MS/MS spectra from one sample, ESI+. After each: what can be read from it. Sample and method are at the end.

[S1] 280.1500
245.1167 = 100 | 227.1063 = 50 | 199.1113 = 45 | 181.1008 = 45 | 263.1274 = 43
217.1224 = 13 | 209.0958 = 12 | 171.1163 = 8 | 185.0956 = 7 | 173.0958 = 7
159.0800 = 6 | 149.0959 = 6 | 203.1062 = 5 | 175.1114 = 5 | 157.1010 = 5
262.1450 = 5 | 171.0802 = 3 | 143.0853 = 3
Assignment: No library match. No formula scored well. It comes off at 351 s.

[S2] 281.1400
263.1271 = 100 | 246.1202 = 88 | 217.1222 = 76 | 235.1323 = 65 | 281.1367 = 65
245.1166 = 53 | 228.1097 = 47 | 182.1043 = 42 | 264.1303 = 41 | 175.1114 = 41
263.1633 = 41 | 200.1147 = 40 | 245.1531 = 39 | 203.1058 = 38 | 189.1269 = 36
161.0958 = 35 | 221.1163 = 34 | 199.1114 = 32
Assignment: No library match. No formula scored well. It comes off at 354 s.

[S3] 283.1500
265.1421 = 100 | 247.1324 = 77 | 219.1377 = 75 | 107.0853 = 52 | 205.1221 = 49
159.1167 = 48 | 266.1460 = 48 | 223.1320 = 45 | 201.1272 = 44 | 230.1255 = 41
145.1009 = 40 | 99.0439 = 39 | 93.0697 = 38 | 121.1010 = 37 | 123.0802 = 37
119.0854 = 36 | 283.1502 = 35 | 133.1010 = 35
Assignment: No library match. No formula scored well. Fragments with one fitting formula: 119.0854 C9H11+, 107.0853 C8H11+, 99.0439 C5H7O2+, 93.0697 C7H9+. It comes off at 365 s.

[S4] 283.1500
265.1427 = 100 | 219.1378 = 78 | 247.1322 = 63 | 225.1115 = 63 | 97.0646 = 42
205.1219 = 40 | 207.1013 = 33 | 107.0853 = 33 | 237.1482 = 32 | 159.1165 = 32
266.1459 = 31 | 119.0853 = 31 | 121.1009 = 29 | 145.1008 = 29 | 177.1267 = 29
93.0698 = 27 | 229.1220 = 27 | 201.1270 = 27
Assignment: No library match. No formula scored well. Fragments with one fitting formula: 119.0853 C9H11+, 107.0853 C8H11+, 97.0646 C6H9O+, 93.0698 C7H9+. It comes off at 380 s.

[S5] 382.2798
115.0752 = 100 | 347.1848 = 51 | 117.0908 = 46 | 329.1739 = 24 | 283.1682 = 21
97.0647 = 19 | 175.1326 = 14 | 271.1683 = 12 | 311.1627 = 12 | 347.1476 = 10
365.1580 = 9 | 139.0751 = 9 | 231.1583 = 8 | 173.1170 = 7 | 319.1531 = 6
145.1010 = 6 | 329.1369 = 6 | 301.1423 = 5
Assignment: Likely formula C18H36O7 ([M+NH4]+, ion C18H40NO7+). A better scan would help confirm this. Confidence 0.92. It comes off at 381 s.
Peak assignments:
97.0647 = C6H9O+
115.0752 = C6H11O2+
117.0908 = C6H13O2+
139.0751 = C8H11O2+
173.1170 = C9H17O3+
175.1326 = C9H19O3+

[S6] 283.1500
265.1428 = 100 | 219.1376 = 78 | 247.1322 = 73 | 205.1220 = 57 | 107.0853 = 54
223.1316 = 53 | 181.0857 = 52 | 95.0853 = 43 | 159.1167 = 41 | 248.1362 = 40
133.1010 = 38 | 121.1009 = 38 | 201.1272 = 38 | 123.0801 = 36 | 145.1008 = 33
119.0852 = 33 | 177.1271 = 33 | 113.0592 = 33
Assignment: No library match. No formula scored well. Fragments with one fitting formula: 119.0852 C9H11+, 113.0592 C6H9O2+, 107.0853 C8H11+, 95.0853 C7H11+. It comes off at 386 s.

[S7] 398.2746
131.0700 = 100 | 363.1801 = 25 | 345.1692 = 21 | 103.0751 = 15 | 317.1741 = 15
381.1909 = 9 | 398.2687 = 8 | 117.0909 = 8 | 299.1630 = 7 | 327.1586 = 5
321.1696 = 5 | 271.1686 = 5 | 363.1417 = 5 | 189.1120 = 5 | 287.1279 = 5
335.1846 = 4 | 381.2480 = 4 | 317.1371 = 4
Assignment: Likely formula C18H36O8 ([M+NH4]+, ion C18H40NO8+). Confidence 0.87. It comes off at 388 s.
Peak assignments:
103.0751 = C5H11O2+
117.0909 = C6H13O2+
131.0700 = C6H11O3+
189.1120 = C9H17O4+
381.2480 = C18H37O8+ (loss of NH3)
Chance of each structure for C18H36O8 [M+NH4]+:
CC(O)COC(C)COC(C)COC(C)COC(C)COC(C)C(=O)O (in silico) 0.13
CC(O)COC(C)COC(C)COC(C)C(=O)OC(C)COC(C)CO 0.04
something else 0.83

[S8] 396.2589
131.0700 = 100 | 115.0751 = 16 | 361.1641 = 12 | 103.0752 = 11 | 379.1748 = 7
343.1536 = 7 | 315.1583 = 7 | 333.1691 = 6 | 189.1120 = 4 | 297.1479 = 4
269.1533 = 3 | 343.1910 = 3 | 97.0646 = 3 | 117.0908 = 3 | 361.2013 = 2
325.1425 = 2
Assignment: Ion formula probably C18H38NO8+. Confidence 0.53. It comes off at 389 s.
Peak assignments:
103.0752 = C5H11O2+
115.0751 = C6H11O2+
131.0700 = C6H11O3+
189.1120 = C9H17O4+

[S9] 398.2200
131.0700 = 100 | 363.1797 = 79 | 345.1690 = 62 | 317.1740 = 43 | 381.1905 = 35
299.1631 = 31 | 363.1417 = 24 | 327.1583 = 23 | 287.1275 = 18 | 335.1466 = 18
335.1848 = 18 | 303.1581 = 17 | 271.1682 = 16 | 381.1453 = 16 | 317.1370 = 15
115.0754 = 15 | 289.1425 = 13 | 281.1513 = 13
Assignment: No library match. No formula scored well. Fragments with one fitting formula: 131.0700 C6H11O3+, 115.0754 C6H11O2+. It comes off at 393 s.

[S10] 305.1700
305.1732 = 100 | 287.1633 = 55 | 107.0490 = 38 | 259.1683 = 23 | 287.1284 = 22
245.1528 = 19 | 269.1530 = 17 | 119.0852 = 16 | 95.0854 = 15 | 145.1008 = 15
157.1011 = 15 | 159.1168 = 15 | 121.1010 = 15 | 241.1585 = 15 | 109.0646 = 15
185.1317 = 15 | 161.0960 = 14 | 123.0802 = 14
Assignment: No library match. No formula scored well. Fragments with one fitting formula: 157.1011 C12H13+, 123.0802 C8H11O+, 119.0852 C9H11+, 109.0646 C7H9O+, 107.0490 C7H7O+, 95.0854 C7H11+. It comes off at 404 s.

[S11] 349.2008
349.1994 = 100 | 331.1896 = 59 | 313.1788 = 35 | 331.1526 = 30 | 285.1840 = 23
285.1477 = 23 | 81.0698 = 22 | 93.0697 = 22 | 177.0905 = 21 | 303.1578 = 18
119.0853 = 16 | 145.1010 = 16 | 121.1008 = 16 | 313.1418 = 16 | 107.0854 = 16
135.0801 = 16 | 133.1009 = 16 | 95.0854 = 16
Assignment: Likely formula C20H28O5 ([M+H]+, ion C20H29O5+). Confidence 0.86. It comes off at 406 s.
Peak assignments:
81.0698 = C6H9+
93.0697 = C7H9+
95.0854 = C7H11+
107.0854 = C8H11+
119.0853 = C9H11+
135.0801 = C9H11O+
177.0905 = C11H13O2+ (loss of C9H16O3)
285.1477 = C18H21O3+ (loss of C2H8O2)
285.1840 = C19H25O2+ (loss of CH2O2 + H2O)
303.1578 = C18H23O4+ (loss of C2H6O)
313.1788 = C20H25O3+ (loss of 2 H2O)
331.1896 = C20H27O4+ (loss of H2O)
349.1994 = precursor

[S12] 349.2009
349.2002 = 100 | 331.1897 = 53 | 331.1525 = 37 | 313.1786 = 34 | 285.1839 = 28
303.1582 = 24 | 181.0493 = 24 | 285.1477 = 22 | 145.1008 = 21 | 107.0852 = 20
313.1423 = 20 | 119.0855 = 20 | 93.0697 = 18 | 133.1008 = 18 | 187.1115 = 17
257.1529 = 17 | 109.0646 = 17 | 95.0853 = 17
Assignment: Likely formula C20H28O5 ([M+H]+, ion C20H29O5+). Confidence 0.87. It comes off at 412 s.
Peak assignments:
93.0697 = C7H9+
95.0853 = C7H11+
107.0852 = C8H11+
109.0646 = C7H9O+
119.0855 = C9H11+
181.0493 = C9H9O4+ (loss of C11H20O)
187.1115 = C13H15O+ (loss of C7H14O4)
257.1529 = C17H21O2+ (loss of C3H8O3)
285.1477 = C18H21O3+ (loss of C2H8O2)
285.1839 = C19H25O2+ (loss of CH2O2 + H2O)
303.1582 = C18H23O4+ (loss of C2H6O)
313.1786 = C20H25O3+ (loss of 2 H2O)
331.1897 = C20H27O4+ (loss of H2O)
349.2002 = precursor

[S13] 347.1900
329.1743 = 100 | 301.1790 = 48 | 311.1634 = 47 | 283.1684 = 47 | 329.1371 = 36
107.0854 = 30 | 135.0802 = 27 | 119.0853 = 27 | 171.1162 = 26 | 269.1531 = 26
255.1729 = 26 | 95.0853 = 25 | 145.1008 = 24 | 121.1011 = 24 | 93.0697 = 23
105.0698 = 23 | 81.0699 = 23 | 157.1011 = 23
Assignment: Probably not a sample metabolite as such: calcium adduct ion, CaC16H34NO2Cl+. Confidence 0.64. It comes off at 413 s.

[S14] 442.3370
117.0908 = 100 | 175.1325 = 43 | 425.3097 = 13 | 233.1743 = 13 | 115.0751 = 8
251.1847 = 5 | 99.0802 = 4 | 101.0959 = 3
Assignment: [M+NH4]+ of C21H44O8, probably PPG (7), CC(O)COC(C)COC(C)COC(C)COC(C)COC(C)COC(C)CO. Confidence 0.76. It comes off at 416 s.
Peak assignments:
99.0802 = C6H11O+
115.0751 = C6H11O2+
117.0908 = C6H13O2+
175.1325 = C9H19O3+
233.1743 = C12H25O4+
251.1847 = C12H27O5+ (loss of C9H21NO3)
425.3097 = C21H45O8+ (loss of NH3)
Chance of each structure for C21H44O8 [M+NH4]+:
PPG (7), CC(O)COC(C)COC(C)COC(C)COC(C)COC(C)COC(C)CO 0.76
CC(O)COCC(C)OCC(C)OCC(C)OCC(C)OCC(C)OCC(C)O 0.04
something else 0.20

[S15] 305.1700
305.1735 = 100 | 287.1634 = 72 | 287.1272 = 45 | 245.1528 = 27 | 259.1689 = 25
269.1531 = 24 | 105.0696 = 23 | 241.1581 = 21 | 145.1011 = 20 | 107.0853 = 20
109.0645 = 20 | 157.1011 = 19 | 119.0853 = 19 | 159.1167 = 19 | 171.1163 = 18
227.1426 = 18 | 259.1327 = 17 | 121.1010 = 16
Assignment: Probably not a sample metabolite as such: calcium adduct ion, CaC13H31NO2S+. Confidence 0.53. It comes off at 421 s.

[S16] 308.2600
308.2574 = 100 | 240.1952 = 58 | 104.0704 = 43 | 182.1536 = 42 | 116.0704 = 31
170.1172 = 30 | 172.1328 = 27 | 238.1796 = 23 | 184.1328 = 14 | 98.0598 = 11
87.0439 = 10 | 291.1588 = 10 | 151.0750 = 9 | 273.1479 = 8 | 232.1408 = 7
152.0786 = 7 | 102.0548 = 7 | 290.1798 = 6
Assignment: Ion formula probably C19H34NO2+. Confidence 0.79. It comes off at 421 s.
Peak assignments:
87.0439 = C4H7O2+
98.0598 = C5H8NO+
102.0548 = C4H8NO2+
104.0704 = C4H10NO2+
116.0704 = C5H10NO2+ (loss of C14H24)
151.0750 = C9H11O2+ (loss of C10H23N)
170.1172 = C9H16NO2+ (loss of C10H18)
172.1328 = C9H18NO2+ (loss of C10H16)
182.1536 = C11H20NO+ (loss of C8H14O)
184.1328 = C10H18NO2+ (loss of C9H16)
238.1796 = C14H24NO2+ (loss of C5H10)
240.1952 = C14H26NO2+ (loss of C5H8)
308.2574 = precursor

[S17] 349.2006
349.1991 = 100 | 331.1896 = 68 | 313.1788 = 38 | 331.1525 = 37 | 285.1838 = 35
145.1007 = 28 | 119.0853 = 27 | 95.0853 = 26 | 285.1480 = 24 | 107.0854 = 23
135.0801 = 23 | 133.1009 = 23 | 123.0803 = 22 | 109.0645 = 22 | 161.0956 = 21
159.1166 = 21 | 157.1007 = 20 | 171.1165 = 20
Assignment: Likely formula C20H28O5 ([M+H]+, ion C20H29O5+). Confidence 0.88. It comes off at 425 s.
Peak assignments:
95.0853 = C7H11+
107.0854 = C8H11+
109.0645 = C7H9O+
119.0853 = C9H11+
123.0803 = C8H11O+
135.0801 = C9H11O+
157.1007 = C12H13+ (loss of C8H16O5)
161.0956 = C11H13O+ (loss of C9H16O4)
171.1165 = C13H15+ (loss of C7H14O5)
285.1480 = C18H21O3+ (loss of C2H8O2)
285.1838 = C19H25O2+ (loss of CH2O2 + H2O)
313.1788 = C20H25O3+ (loss of 2 H2O)
331.1896 = C20H27O4+ (loss of H2O)
349.1991 = precursor

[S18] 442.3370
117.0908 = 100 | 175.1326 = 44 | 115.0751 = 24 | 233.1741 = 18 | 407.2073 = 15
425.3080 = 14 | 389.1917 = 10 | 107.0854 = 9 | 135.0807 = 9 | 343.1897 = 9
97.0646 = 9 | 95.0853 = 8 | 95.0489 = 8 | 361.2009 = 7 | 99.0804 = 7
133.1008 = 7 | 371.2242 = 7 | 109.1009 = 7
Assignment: [M+NH4]+ of C21H44O8; probably PPG (7), CC(O)COC(C)COC(C)COC(C)COC(C)COC(C)COC(C)CO or a near isomer. Confidence 0.76. It comes off at 428 s.
Peak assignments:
95.0489 = C6H7O+
95.0853 = C7H11+
97.0646 = C6H9O+
99.0804 = C6H11O+
107.0854 = C8H11+
109.1009 = C8H13+
115.0751 = C6H11O2+
117.0908 = C6H13O2+
135.0807 = C9H11O+
175.1326 = C9H19O3+
233.1741 = C12H25O4+
Chance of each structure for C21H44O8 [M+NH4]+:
PPG (7), CC(O)COC(C)COC(C)COC(C)COC(C)COC(C)COC(C)CO 0.24
CC(O)COCC(C)OCC(C)OCC(C)OCC(C)OCC(C)OCC(C)O 0.03
OCCCOCCCOCCCOCCCOCCCOCCCOCCCO 0.03
something else 0.70

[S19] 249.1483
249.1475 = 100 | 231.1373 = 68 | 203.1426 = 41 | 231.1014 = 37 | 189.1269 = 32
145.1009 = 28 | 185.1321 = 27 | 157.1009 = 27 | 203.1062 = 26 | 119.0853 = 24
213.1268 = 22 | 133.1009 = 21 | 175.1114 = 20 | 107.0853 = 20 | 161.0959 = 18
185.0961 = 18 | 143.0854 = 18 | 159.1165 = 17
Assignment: Likely formula C15H20O3 ([M+H]+, ion C15H21O3+). Confidence 0.81. It comes off at 430 s.
Peak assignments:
107.0853 = C8H11+ (loss of C7H10O3)
119.0853 = C9H11+ (loss of C6H10O3)
143.0854 = C11H11+ (loss of C4H10O3)
157.1009 = C12H13+ (loss of C3H8O3)
161.0959 = C11H13O+ (loss of C4H8O2)
175.1114 = C12H15O+ (loss of C3H6O2)
185.0961 = C13H13O+ (loss of C2H8O2)
185.1321 = C14H17+ (loss of CH2O2 + H2O)
189.1269 = C13H17O+ (loss of C2H4O2)
203.1062 = C13H15O2+ (loss of C2H6O)
203.1426 = C14H19O+ (loss of CH2O2)
213.1268 = C15H17O+ (loss of 2 H2O)
231.1373 = C15H19O2+ (loss of H2O)
249.1475 = precursor

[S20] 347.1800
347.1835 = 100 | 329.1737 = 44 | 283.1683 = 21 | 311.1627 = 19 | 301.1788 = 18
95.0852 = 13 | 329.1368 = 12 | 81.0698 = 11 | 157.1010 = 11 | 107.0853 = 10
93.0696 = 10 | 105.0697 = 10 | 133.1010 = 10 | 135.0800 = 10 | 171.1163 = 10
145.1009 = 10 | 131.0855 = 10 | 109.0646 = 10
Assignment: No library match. No formula scored well. Fragments with one fitting formula: 171.1163 C13H15+, 157.1010 C12H13+, 135.0800 C9H11O+, 131.0855 C10H11+, 109.0646 C7H9O+, 107.0853 C8H11+, 105.0697 C8H9+, 95.0852 C7H11+, 93.0696 C7H9+, 81.0698 C6H9+. It comes off at 433 s.

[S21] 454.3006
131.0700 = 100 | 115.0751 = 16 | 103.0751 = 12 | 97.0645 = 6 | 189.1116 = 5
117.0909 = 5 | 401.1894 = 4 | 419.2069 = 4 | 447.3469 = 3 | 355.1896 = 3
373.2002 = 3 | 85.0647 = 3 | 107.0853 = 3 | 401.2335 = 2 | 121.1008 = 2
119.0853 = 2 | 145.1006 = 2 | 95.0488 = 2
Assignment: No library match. Candidate ion formulas, none certain: C21H44NO9+ (score 0.62, explains 77%). The first would be C21H40O9 as [M+NH4]+. Assuming C21H44NO9+: fragment formulas: 189.1116 C9H17O4+, 131.0700 C6H11O3+, 117.0909 C6H13O2+, 115.0751 C6H11O2+, 103.0751 C5H11O2+, 97.0645 C6H9O+. It comes off at 437 s.

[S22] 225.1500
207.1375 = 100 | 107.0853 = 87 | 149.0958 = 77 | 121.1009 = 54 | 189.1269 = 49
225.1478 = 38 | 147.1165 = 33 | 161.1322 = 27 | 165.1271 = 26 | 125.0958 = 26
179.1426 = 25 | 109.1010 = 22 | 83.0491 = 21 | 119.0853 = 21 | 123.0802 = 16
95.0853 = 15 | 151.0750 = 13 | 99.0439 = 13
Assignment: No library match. No formula scored well. Fragments with one fitting formula: 165.1271 C11H17O+, 161.1322 C12H17+, 149.0958 C10H13O+, 147.1165 C11H15+, 125.0958 C8H13O+, 123.0802 C8H11O+, 119.0853 C9H11+, 109.1010 C8H13+, 107.0853 C8H11+, 99.0439 C5H7O2+, 95.0853 C7H11+, 83.0491 C5H7O+. It comes off at 444 s.

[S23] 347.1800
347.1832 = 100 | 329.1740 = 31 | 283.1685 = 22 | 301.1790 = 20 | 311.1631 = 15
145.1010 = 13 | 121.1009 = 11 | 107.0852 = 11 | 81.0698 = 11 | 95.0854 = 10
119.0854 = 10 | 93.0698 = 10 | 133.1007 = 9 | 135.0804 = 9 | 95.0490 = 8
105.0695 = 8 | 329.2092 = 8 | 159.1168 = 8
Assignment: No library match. No formula scored well. Fragments with one fitting formula: 135.0804 C9H11O+, 119.0854 C9H11+, 107.0852 C8H11+, 105.0695 C8H9+, 95.0854 C7H11+, 95.0490 C6H7O+, 93.0698 C7H9+, 81.0698 C6H9+. It comes off at 447 s.

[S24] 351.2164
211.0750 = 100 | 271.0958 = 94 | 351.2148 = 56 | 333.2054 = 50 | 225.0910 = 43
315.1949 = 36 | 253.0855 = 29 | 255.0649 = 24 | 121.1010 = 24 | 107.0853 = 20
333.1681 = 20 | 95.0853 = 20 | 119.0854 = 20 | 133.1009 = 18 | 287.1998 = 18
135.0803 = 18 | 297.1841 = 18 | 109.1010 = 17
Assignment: Ion formula C20H31O5+; adduct and structure open. Confidence 0.99. It comes off at 449 s.
Peak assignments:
95.0853 = C7H11+
107.0853 = C8H11+
109.1010 = C8H13+
119.0854 = C9H11+
135.0803 = C9H11O+
287.1998 = C19H27O2+ (loss of CH2O2 + H2O)
297.1841 = C20H25O2+ (loss of 3 H2O)
315.1949 = C20H27O3+ (loss of 2 H2O)
333.2054 = C20H29O4+ (loss of H2O)
351.2148 = precursor

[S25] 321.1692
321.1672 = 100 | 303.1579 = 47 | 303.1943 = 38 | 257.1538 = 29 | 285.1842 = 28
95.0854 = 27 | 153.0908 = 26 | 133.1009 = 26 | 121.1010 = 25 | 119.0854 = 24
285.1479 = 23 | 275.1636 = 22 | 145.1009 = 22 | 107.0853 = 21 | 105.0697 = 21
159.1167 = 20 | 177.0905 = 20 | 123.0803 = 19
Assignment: Likely formula C18H24O5 ([M+H]+, ion C18H25O5+). Confidence 0.89. It comes off at 449 s.
Peak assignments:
95.0854 = C7H11+
105.0697 = C8H9+
107.0853 = C8H11+
119.0854 = C9H11+
123.0803 = C8H11O+ (loss of C10H14O4)
153.0908 = C9H13O2+ (loss of C9H12O3)
177.0905 = C11H13O2+ (loss of C7H12O3)
257.1538 = C17H21O2+ (loss of CH2O2 + H2O)
275.1636 = C17H23O3+ (loss of CH2O2)
285.1479 = C18H21O3+ (loss of 2 H2O)
303.1579 = C18H23O4+ (loss of H2O)
321.1672 = precursor
